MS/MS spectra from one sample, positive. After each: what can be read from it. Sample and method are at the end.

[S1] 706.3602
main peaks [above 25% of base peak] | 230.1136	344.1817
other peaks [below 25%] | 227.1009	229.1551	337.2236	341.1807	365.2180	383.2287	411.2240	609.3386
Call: Tentative formulas, best first: C33H56NO15+, score 0.19. RT = 392 s

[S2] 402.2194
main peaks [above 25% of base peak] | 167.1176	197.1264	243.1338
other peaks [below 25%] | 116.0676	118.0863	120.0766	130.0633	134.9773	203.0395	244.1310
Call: Small ions: 118.0863 C5H12NO2+. RT = 409 s

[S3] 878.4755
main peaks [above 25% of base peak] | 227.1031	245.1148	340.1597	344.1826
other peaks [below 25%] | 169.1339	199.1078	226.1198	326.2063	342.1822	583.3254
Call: No confident match or formula. RT = 425 s

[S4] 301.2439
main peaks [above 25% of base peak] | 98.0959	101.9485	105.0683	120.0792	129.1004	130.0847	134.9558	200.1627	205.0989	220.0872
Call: Best ion formula, uncertain: C16H33N2O3+. This scan alone may not settle the call. Much of the strong signal is not assigned to this ion. RT = 413 s

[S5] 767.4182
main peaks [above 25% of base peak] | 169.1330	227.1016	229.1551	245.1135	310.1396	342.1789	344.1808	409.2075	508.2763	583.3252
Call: Unknown. RT = 421 s

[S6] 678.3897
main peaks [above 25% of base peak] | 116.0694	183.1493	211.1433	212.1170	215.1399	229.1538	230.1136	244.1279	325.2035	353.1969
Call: Small ions: 116.0694 C5H10NO2+. RT = 394 s

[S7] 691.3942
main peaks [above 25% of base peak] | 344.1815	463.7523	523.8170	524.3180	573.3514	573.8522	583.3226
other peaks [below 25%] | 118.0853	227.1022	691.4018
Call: Small ions: 118.0853 C5H12NO2+. RT = 419 s

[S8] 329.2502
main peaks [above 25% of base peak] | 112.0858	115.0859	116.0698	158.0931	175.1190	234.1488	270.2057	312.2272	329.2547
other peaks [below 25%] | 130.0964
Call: Tentatively C10:0 N-Acyl Arginine, CCCCCCCCCC(=O)NC(CCCNC(=N)N)C(=O)O or a related isomer (C16H32N4O3, [M+H]+). This structure is predicted, not taken from a compound database. Likely class: Carboxylic acids and derivatives. RT = 417 s.
Fragment ions: 112.0858 C5H10N3+ | 115.0859 C5H11N2O+ | 116.0698 C5H10NO2+ | 130.0964 C5H12N3O+ | 175.1190 C6H15N4O2+ | 270.2057 C15H28NO3+ loss of CH5N3 | 312.2272 C16H30N3O3+ loss of NH3 | 329.2547 C16H33N4O3+ precursor
Structure candidates for C16H32N4O3 [M+H]+, most likely first: C10:0 N-Acyl Arginine, CCCCCCCCCC(=O)NC(CCCNC(=N)N)C(=O)O (in silico), p=0.75 | other, p=0.25

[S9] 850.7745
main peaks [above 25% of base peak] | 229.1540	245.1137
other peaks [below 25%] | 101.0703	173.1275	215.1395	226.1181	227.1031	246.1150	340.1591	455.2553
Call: Small ions: 101.0703 C4H9N2O+. RT = 414 s

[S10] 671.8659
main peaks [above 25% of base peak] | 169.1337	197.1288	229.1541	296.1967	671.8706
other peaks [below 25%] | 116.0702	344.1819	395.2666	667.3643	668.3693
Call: Small ions: 116.0702 C5H10NO2+. RT = 397 s

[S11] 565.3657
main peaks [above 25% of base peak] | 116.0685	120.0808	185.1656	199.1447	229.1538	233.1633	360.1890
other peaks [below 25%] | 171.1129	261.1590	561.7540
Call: Best ion formula, uncertain: C31H50N4NaO4+. This ion alone may not settle the call. RT = 425 s.
Fragment ions: 185.1656 C10H21N2O+

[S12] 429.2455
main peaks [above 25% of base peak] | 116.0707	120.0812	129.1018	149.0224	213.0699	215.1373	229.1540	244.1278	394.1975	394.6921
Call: Likely formula C23H32N4O4 ([M+H]+, ion C23H33N4O4+). This scan alone may not settle the call. RT = 399 s.
Fragment ions: 116.0707 C5H10NO2+ | 149.0224 C8H5O3+ | 213.0699 C17H9+

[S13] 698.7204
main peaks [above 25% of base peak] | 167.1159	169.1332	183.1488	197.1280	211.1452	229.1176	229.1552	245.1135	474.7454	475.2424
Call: Unknown. RT = 424 s

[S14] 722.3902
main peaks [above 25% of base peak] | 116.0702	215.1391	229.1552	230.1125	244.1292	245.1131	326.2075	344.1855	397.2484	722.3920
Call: Small ions: 116.0702 C5H10NO2+. RT = 398 s

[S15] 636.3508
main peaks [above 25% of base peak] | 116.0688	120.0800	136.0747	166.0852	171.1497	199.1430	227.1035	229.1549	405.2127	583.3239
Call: Small ions: 116.0688 C5H10NO2+. RT = 402 s

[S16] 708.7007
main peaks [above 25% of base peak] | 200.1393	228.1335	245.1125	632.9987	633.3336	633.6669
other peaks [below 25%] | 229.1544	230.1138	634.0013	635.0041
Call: Losses from the precursor: C2H5NO2 to 633.6669. RT = 410 s

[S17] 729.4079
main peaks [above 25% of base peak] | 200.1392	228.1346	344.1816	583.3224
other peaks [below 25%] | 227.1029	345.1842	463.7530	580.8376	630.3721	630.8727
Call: No confident match or formula. RT = 416 s

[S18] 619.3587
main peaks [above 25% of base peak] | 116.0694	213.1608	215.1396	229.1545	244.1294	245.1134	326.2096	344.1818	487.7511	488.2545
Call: Small ions: 116.0694 C5H10NO2+. RT = 399 s

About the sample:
Species: Photorhabdus or Xenorhabdus
MS platform: impact
Preparation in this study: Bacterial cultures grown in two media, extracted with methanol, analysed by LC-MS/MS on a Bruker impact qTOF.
Method: Bruker impact qTOF LC-MS/MS
Material: bacterial culture extract
Extract: methanol
Data set: PhotoXeno Thai screen
